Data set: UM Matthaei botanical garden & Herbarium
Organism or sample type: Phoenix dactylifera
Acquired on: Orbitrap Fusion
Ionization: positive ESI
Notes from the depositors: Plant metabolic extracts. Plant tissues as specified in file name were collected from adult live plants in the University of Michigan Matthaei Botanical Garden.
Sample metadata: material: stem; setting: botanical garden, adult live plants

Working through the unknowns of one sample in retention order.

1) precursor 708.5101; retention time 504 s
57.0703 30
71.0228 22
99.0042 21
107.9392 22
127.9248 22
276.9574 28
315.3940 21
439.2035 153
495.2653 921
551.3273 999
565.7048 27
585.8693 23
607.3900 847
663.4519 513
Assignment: Losses from the precursor: C2H7N to 663.4519. Candidate ion formulas, none certain: C46H66N3O3+ (score 0.12, explains 77%).

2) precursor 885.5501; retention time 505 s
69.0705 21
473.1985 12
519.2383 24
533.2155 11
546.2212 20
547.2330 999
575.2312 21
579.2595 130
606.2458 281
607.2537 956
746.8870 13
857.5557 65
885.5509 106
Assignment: Tentatively Pheophytin-b, C=Cc1c(C)c2cc3nc(c4c5[nH]c(cc6nc(cc1[nH]2)C(C=O)=C6CC)c(C)c5C(=O)C4C(=O)OC)C(CCC(=O)OCC=C(C)CCCC(C)CCCC(C)CCCC(C)C)C3C or a related isomer (C55H72N4O6, [M+H]+). Estimated probability 0.67.
Chance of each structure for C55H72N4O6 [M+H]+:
0.67 Pheophytin-b, C=Cc1c(C)c2cc3nc(c4c5[nH]c(cc6nc(cc1[nH]2)C(C=O)=C6CC)c(C)c5C(=O)C4C(=O)OC)C(CCC(=O)OCC=C(C)CCCC(C)CCCC(C)CCCC(C)C)C3C
0.33 other
Fragment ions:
547.2330: C33H31N4O4+
579.2595: C34H35N4O5+
606.2458: C35H34N4O6+•
607.2537: C35H35N4O6+
857.5557: C54H73N4O5+ (CO lost)
885.5509: C55H73N4O6+ (precursor)

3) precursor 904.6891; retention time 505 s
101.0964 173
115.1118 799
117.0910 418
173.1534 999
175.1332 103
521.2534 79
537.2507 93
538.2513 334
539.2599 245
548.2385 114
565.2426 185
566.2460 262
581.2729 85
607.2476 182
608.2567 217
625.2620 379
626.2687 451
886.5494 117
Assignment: Low-mass fragments fit 115.1118 C7H15O+, 101.0964 C6H13O+.

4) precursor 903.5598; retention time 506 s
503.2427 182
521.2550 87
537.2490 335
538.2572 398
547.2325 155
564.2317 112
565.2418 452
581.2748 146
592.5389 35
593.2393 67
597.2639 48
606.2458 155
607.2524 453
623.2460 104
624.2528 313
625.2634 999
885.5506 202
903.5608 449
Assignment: Tentatively C=Cc1c(C)c2cc3nc(c4c5nc(cc6[nH]c(cc1[nH]2)c(C)c6CC)C(C)=C5C(=O)OC4(O)C(=O)OC)C(CCC(=O)OCC=C(C)CCCC(C)CCCC(C)CCCC(C)C)C3C or a related isomer (C55H74N4O7, [M+H]+). Estimated probability 0.62.
Chance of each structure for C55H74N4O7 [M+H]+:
0.62 C=Cc1c(C)c2cc3nc(c4c5nc(cc6[nH]c(cc1[nH]2)c(C)c6CC)C(C)=C5C(=O)OC4(O)C(=O)OC)C(CCC(=O)OCC=C(C)CCCC(C)CCCC(C)CCCC(C)C)C3C
0.38 other
Fragment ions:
537.2490: C32H33N4O4+
547.2325: C33H31N4O4+
581.2748: C34H37N4O5+
593.2393: C34H33N4O6+
606.2458: C35H34N4O6+•
625.2634: C35H37N4O7+
885.5506: C55H73N4O6+ (H2O lost)
903.5608: C55H75N4O7+ (precursor)

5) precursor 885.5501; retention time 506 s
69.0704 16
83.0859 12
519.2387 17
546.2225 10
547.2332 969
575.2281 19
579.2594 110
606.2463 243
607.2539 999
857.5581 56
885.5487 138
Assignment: Tentatively Pheophytin-b, C=Cc1c(C)c2cc3nc(c4c5[nH]c(cc6nc(cc1[nH]2)C(C=O)=C6CC)c(C)c5C(=O)C4C(=O)OC)C(CCC(=O)OCC=C(C)CCCC(C)CCCC(C)CCCC(C)C)C3C or a related isomer (C55H72N4O6, [M+H]+). Estimated probability 0.67.
Chance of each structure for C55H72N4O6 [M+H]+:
0.67 Pheophytin-b, C=Cc1c(C)c2cc3nc(c4c5[nH]c(cc6nc(cc1[nH]2)C(C=O)=C6CC)c(C)c5C(=O)C4C(=O)OC)C(CCC(=O)OCC=C(C)CCCC(C)CCCC(C)CCCC(C)C)C3C
0.33 other
Fragment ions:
547.2332: C33H31N4O4+
579.2594: C34H35N4O5+
606.2463: C35H34N4O6+•
607.2539: C35H35N4O6+
857.5581: C54H73N4O5+ (CO lost)
885.5487: C55H73N4O6+ (precursor)

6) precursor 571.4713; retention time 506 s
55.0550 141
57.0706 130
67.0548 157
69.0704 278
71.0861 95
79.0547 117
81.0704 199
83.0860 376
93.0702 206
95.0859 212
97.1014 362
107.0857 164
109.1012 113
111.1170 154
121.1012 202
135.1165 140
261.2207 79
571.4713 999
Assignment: Tentative composition C37H63O4+.
Fragment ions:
55.0550: C4H7+
57.0706: C4H9+
67.0548: C5H7+
69.0704: C5H9+
71.0861: C5H11+
79.0547: C6H7+
81.0704: C6H9+
83.0860: C6H11+
93.0702: C7H9+
95.0859: C7H11+
97.1014: C7H13+
107.0857: C8H11+
109.1012: C8H13+
111.1170: C8H15+
121.1012: C9H13+
135.1165: C10H15+
261.2207: C18H29O+
571.4713: C37H63O4+ (precursor)

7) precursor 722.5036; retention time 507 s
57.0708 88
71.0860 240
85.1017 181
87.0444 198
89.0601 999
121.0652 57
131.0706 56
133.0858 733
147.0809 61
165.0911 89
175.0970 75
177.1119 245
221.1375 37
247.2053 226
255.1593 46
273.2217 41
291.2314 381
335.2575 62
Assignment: Tentatively CCCCCCCCCc1ccc(OCCOCCOCCOCCOCCOCCOCCOCCOCCOCCOCCO)cc1 or a related isomer (C37H68O12, [M+NH4]+). Estimated probability 0.52.
Chance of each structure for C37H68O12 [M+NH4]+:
0.37 CCCCCCCCCc1ccc(OCCOCCOCCOCCOCCOCCOCCOCCOCCOCCOCCO)cc1
0.11 CCCCCCC(C)(C)c1ccc(OCCOCCOCCOCCOCCOCCOCCOCCOCCOCCOCCO)cc1
0.06 CCC(C)CCC(CC)c1ccc(OCCOCCOCCOCCOCCOCCOCCOCCOCCOCCOCCO)cc1
0.46 other
Fragment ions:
57.0708: C4H9+
71.0860: C5H11+
85.1017: C6H13+
87.0444: C4H7O2+
89.0601: C4H9O2+
121.0652: C8H9O+
131.0706: C6H11O3+
133.0858: C6H13O3+
147.0809: C10H11O+
165.0911: C10H13O2+
175.0970: C8H15O4+
177.1119: C8H17O4+
247.2053: C17H27O+
255.1593: C14H23O4+
273.2217: C19H29O+
291.2314: C19H31O2+
335.2575: C21H35O3+

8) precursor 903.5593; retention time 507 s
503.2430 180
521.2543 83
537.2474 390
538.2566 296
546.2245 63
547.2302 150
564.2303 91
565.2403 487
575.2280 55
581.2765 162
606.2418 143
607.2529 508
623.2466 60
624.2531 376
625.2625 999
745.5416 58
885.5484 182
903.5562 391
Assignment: Tentative composition C55H75N4O7+.

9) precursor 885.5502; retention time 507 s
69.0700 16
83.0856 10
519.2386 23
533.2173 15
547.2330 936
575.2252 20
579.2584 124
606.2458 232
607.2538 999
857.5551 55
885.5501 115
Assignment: Tentatively Pheophytin-b, C=Cc1c(C)c2cc3nc(c4c5[nH]c(cc6nc(cc1[nH]2)C(C=O)=C6CC)c(C)c5C(=O)C4C(=O)OC)C(CCC(=O)OCC=C(C)CCCC(C)CCCC(C)CCCC(C)C)C3C or a related isomer (C55H72N4O6, [M+H]+). Estimated probability 0.67.
Chance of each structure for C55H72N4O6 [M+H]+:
0.67 Pheophytin-b, C=Cc1c(C)c2cc3nc(c4c5[nH]c(cc6nc(cc1[nH]2)C(C=O)=C6CC)c(C)c5C(=O)C4C(=O)OC)C(CCC(=O)OCC=C(C)CCCC(C)CCCC(C)CCCC(C)C)C3C
0.33 other
Fragment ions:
547.2330: C33H31N4O4+
579.2584: C34H35N4O5+
606.2458: C35H34N4O6+•
607.2538: C35H35N4O6+
857.5551: C54H73N4O5+ (CO lost)
885.5501: C55H73N4O6+ (precursor)

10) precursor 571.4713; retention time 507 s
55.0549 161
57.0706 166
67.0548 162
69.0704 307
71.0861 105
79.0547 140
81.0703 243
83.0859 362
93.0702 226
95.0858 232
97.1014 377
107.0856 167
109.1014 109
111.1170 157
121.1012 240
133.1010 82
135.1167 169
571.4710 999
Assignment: Tentative composition C37H63O4+.
Fragment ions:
55.0549: C4H7+
57.0706: C4H9+
67.0548: C5H7+
69.0704: C5H9+
71.0861: C5H11+
79.0547: C6H7+
81.0703: C6H9+
83.0859: C6H11+
93.0702: C7H9+
95.0858: C7H11+
97.1014: C7H13+
107.0856: C8H11+
109.1014: C8H13+
111.1170: C8H15+
121.1012: C9H13+
133.1010: C10H13+
135.1167: C10H15+
571.4710: C37H63O4+ (precursor)

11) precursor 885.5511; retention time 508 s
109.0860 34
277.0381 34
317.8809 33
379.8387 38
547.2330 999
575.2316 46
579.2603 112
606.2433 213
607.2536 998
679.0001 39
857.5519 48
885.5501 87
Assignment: Tentatively Pheophytin-b, C=Cc1c(C)c2cc3nc(c4c5[nH]c(cc6nc(cc1[nH]2)C(C=O)=C6CC)c(C)c5C(=O)C4C(=O)OC)C(CCC(=O)OCC=C(C)CCCC(C)CCCC(C)CCCC(C)C)C3C or a related isomer (C55H72N4O6, [M+H]+). Likely class: Tetrapyrroles and derivatives. Estimated probability 0.66.
Chance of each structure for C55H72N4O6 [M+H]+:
0.66 Pheophytin-b, C=Cc1c(C)c2cc3nc(c4c5[nH]c(cc6nc(cc1[nH]2)C(C=O)=C6CC)c(C)c5C(=O)C4C(=O)OC)C(CCC(=O)OCC=C(C)CCCC(C)CCCC(C)CCCC(C)C)C3C
0.34 other
Fragment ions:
547.2330: C33H31N4O4+
575.2316: C34H31N4O5+
579.2603: C34H35N4O5+
607.2536: C35H35N4O6+
885.5501: C55H73N4O6+ (precursor)

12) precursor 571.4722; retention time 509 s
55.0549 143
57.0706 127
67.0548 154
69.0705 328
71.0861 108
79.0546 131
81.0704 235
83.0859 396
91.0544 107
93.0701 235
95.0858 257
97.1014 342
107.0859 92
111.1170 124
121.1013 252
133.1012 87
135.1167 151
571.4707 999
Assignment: Tentative composition C37H63O4+.
Fragment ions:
55.0549: C4H7+
57.0706: C4H9+
67.0548: C5H7+
69.0705: C5H9+
71.0861: C5H11+
79.0546: C6H7+
81.0704: C6H9+
83.0859: C6H11+
91.0544: C7H7+
93.0701: C7H9+
95.0858: C7H11+
97.1014: C7H13+
107.0859: C8H11+
111.1170: C8H15+
121.1013: C9H13+
133.1012: C10H13+
135.1167: C10H15+
571.4707: C37H63O4+ (precursor)

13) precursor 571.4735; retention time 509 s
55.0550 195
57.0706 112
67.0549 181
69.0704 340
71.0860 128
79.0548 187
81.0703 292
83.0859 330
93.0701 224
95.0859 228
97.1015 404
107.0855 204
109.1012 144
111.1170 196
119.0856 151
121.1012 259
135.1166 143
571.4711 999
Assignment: Tentative composition C37H63O4+.
Fragment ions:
55.0550: C4H7+
57.0706: C4H9+
67.0549: C5H7+
69.0704: C5H9+
71.0860: C5H11+
79.0548: C6H7+
81.0703: C6H9+
83.0859: C6H11+
93.0701: C7H9+
95.0859: C7H11+
97.1015: C7H13+
107.0855: C8H11+
109.1012: C8H13+
111.1170: C8H15+
119.0856: C9H11+
121.1012: C9H13+
135.1166: C10H15+
571.4711: C37H63O4+ (precursor)
